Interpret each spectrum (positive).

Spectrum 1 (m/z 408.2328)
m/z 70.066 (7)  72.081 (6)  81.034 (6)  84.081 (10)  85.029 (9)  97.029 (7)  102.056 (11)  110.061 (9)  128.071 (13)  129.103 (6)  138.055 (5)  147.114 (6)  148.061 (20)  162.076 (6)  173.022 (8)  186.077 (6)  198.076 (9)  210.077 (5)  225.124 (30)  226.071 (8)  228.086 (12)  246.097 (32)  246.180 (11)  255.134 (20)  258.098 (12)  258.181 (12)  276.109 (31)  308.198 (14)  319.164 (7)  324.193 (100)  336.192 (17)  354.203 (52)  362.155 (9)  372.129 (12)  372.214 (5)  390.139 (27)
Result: Precursor loses 3 H2O to 354.203, C6H10O5 to 246.180. Low-mass fragments fit 147.114 C6H15N2O2+, 138.055 C7H8NO2+, 129.103 C6H13N2O+, 128.071 C6H10NO2+, 110.061 C6H8NO+, 102.056 C4H8NO2+, 97.029 C5H5O2+, 85.029 C4H5O2+, 84.081 C5H10N+, 81.034 C5H5O+, 72.081 C4H10N+, 70.066 C4H8N+. RT 1.5 min.

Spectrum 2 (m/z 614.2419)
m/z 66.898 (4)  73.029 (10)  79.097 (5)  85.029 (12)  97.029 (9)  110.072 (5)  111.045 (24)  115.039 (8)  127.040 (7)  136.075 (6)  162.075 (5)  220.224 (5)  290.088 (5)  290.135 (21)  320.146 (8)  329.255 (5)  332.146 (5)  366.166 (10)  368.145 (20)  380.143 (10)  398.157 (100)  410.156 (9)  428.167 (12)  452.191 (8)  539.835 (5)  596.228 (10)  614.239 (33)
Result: Low-mass fragments fit 127.040 C6H7O3+, 115.039 C5H7O3+, 111.045 C6H7O2+, 110.072 C5H8N3+, 97.029 C5H5O2+, 85.029 C4H5O2+, 73.029 C3H5O2+. RT 1.7 min.

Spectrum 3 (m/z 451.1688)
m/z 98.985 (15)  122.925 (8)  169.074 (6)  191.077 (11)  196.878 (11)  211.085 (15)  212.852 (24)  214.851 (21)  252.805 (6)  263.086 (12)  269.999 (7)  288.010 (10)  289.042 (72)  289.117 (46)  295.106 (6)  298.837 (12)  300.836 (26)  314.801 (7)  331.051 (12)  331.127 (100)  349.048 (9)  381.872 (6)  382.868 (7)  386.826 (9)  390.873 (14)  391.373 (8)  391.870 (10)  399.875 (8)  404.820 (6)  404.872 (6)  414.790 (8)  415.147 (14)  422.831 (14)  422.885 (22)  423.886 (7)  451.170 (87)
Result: Precursor loses C6H10O5 to 289.117. RT 1.3 min.

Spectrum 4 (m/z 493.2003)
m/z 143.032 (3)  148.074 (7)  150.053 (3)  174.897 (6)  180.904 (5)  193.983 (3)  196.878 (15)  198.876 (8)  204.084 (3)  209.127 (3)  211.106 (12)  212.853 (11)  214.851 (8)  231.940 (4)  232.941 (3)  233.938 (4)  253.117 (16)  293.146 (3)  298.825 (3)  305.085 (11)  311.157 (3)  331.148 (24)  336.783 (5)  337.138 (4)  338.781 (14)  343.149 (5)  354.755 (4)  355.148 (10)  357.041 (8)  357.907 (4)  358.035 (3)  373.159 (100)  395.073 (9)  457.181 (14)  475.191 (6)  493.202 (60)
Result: Formula candidates: C24H33N2O7S+ (score 0.42, explains 58%). Precursor loses 2 H2O to 457.181, C6H10O5 to 331.148. RT 1.4 min.

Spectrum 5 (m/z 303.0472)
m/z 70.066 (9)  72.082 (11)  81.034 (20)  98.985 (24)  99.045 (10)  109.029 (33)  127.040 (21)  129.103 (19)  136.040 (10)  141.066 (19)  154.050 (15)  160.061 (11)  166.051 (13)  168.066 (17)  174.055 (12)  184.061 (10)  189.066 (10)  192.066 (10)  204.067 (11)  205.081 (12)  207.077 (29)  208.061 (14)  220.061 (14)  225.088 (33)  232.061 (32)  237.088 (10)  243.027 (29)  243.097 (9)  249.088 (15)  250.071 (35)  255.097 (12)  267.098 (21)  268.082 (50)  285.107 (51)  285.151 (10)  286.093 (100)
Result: Precursor loses C2H4O2 to 243.027. Low-mass fragments fit 141.066 C6H9N2O2+, 127.040 C6H7O3+, 109.029 C6H5O2+, 99.045 C5H7O2+, 81.034 C5H5O+, 72.082 C4H10N+, 70.066 C4H8N+. RT 1.6 min.

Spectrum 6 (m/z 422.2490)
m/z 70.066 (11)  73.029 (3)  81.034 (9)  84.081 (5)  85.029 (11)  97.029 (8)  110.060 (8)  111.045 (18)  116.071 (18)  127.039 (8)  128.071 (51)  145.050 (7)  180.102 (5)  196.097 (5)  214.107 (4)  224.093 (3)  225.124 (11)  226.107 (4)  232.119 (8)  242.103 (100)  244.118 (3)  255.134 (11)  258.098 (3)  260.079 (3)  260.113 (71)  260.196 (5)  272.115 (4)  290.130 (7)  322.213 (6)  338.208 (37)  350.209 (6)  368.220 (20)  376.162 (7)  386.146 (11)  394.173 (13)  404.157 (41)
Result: Formula candidates: C18H36N3O8+ (score 0.14, explains 67%). Low-mass fragments fit 128.071 C6H10NO2+, 127.039 C6H7O3+, 116.071 C5H10NO2+, 111.045 C6H7O2+, 110.060 C6H8NO+, 97.029 C5H5O2+, 85.029 C4H5O2+, 84.081 C5H10N+, 81.034 C5H5O+, 70.066 C4H8N+. RT 1.7 min.

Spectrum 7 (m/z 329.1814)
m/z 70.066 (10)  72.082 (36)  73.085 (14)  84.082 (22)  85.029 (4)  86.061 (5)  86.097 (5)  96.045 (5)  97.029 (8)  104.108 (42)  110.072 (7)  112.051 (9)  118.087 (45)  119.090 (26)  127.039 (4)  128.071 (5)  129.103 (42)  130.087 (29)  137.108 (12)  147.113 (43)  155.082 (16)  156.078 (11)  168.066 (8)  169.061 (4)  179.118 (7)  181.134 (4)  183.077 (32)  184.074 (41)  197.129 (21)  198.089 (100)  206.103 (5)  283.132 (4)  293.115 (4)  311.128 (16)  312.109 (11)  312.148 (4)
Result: Formula candidates: C14H25N4O5+ (score 0.45, explains 84%). Low-mass fragments fit 156.078 C6H10N3O2+, 155.082 C7H11N2O2+, 147.113 C6H15N2O2+, 137.108 C8H13N2+, 130.087 C6H12NO2+, 129.103 C6H13N2O+, 128.071 C6H10NO2+, 118.087 C5H12NO2+, 112.051 C4H6N3O+, 110.072 C5H8N3+, 104.108 C5H14NO+, 97.029 C5H5O2+, 86.097 C5H12N+, 84.082 C5H10N+, 72.082 C4H10N+, 70.066 C4H8N+. RT 1.7 min.

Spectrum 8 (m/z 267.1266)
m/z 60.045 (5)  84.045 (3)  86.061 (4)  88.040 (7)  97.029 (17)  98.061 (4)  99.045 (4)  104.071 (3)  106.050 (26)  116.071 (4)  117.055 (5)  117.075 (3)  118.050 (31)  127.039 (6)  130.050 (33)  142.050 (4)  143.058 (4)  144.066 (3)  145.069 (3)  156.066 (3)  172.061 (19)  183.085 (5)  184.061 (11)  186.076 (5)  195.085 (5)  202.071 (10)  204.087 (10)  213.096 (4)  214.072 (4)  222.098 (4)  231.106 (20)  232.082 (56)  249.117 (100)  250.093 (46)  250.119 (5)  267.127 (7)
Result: Precursor loses H2O to 249.117, 2 H2O to 231.106. RT 1.5 min.

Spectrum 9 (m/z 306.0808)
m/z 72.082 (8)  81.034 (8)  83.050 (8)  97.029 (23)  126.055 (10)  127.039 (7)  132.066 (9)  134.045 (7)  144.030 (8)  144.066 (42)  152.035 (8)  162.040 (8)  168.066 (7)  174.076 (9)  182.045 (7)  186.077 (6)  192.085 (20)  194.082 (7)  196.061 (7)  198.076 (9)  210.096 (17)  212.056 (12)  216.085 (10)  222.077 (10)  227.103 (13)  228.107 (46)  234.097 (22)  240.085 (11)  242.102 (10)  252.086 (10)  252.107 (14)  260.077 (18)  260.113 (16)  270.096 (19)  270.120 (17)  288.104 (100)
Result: Precursor loses CH2O2 to 260.077. Low-mass fragments fit 168.066 C8H10NO3+, 144.066 C6H10NO3+, 144.030 C5H6NO4+, 132.066 C5H10NO3+, 127.039 C6H7O3+, 126.055 C6H8NO2+, 97.029 C5H5O2+, 83.050 C5H7O+, 81.034 C5H5O+, 72.082 C4H10N+. RT 1.8 min.

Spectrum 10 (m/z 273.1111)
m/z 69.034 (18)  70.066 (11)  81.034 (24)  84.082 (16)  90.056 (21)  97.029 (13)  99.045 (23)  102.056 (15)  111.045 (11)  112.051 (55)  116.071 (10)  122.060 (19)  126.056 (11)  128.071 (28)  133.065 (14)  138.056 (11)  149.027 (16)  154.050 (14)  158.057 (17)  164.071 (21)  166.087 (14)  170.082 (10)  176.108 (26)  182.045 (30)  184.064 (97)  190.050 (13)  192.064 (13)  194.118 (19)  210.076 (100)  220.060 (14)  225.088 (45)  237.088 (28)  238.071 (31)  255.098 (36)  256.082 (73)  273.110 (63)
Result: Low-mass fragments fit 138.056 C7H8NO2+, 128.071 C6H10NO2+, 126.056 C6H8NO2+, 122.060 C7H8NO+, 116.071 C5H10NO2+, 112.051 C4H6N3O+, 111.045 C6H7O2+, 102.056 C4H8NO2+, 99.045 C5H7O2+, 97.029 C5H5O2+, 90.056 C3H8NO2+, 84.082 C5H10N+, 81.034 C5H5O+, 70.066 C4H8N+, 69.034 C4H5O+. RT 1.5 min.

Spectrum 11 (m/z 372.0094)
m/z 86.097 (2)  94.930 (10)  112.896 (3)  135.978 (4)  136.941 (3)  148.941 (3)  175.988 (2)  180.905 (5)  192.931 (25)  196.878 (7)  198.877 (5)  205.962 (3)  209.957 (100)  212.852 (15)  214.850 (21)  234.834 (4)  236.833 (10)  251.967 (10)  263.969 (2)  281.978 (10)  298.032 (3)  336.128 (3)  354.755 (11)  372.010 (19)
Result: Reads as inorganic or metal-containing ion. (p = 0.65). RT 1.4 min.

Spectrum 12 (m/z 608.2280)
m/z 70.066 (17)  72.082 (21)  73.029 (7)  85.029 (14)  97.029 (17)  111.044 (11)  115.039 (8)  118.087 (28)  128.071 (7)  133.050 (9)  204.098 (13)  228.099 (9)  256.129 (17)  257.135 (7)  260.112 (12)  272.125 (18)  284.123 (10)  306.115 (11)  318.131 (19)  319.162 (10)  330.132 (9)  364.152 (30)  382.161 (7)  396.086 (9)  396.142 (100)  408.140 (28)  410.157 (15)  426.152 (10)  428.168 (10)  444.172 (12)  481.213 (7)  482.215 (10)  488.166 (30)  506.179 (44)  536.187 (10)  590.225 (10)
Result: Precursor loses C6H12O6 to 428.168, C12H20O10 to 284.123. Low-mass fragments fit 133.050 C5H9O4+, 128.071 C6H10NO2+, 118.087 C5H12NO2+, 111.044 C6H7O2+, 97.029 C5H5O2+, 85.029 C4H5O2+, 73.029 C3H5O2+, 72.082 C4H10N+, 70.066 C4H8N+. RT 1.7 min.

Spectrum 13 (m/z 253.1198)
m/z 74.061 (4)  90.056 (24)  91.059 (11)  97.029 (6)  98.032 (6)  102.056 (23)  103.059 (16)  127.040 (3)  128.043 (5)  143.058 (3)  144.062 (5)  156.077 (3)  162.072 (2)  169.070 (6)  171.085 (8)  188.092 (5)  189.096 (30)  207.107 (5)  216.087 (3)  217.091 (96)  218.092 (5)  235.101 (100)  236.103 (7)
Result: Low-mass fragments fit 102.056 C4H8NO2+, 97.029 C5H5O2+, 90.056 C3H8NO2+. RT 1.5 min.

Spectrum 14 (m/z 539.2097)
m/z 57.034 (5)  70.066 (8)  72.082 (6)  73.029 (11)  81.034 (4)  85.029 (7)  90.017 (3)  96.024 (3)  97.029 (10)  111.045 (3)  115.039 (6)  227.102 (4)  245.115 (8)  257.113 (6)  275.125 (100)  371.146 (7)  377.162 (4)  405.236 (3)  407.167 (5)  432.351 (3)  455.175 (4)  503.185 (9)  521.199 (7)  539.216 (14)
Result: Ion C21H35N2O14+, likely [M+H]+ of C21H34N2O14; structure open. Likely class: Carboxylic acids and derivatives. (p = 0.86). RT 1.8 min.
Peak formulas, by exact mass: m/z 539.216 precursor; m/z 521.199 C21H33N2O13+; m/z 407.167 C16H27N2O10+; m/z 377.162 C20H25O7+; m/z 371.146 C16H23N2O8+; m/z 275.125 C11H19N2O6+; m/z 245.115 C10H17N2O5+; m/z 115.039 C5H7O3+; m/z 97.029 C5H5O2+; m/z 85.029 C4H5O2+; m/z 73.029 C3H5O2+; m/z 72.082 C4H10N+; m/z 70.066 C4H8N+; m/z 57.034 C3H5O+

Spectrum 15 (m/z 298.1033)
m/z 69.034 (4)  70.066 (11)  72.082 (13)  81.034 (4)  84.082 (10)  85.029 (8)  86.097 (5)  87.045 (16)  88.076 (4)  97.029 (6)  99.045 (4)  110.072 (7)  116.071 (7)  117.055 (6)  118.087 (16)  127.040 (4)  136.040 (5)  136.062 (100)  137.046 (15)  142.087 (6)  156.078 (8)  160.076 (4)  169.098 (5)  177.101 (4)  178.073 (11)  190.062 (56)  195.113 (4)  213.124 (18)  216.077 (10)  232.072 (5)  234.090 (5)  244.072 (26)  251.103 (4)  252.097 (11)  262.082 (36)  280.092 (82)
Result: Precursor loses 3 H2O to 244.072. Low-mass fragments fit 156.078 C6H10N3O2+, 142.087 C7H12NO2+, 137.046 C5H5N4O+, 136.062 C5H6N5+, 118.087 C5H12NO2+, 117.055 C5H9O3+, 116.071 C5H10NO2+, 110.072 C5H8N3+, 97.029 C5H5O2+, 87.045 C4H7O2+, 85.029 C4H5O2+, 84.082 C5H10N+, 72.082 C4H10N+, 70.066 C4H8N+. RT 1.7 min.

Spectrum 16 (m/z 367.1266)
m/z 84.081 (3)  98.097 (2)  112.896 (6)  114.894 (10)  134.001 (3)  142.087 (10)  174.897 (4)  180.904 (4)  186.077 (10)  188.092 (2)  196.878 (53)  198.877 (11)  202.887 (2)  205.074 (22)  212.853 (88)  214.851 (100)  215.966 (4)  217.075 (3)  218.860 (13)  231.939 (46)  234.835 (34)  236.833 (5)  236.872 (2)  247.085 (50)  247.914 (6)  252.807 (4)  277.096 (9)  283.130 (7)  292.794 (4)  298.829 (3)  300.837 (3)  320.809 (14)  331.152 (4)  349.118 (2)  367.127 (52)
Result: Precursor loses C6H10O5 to 205.074. Low-mass fragments fit 142.087 C7H12NO2+. RT 1.4 min.

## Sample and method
Source given for the study: cereal vinegar sediment (food)
Acquired on: Q Exactive HF-X
Method: positive mode, HSS T3, Q Exactive HF-X
Material: cereal vinegar sediment
Extract: 80% methanol
Study: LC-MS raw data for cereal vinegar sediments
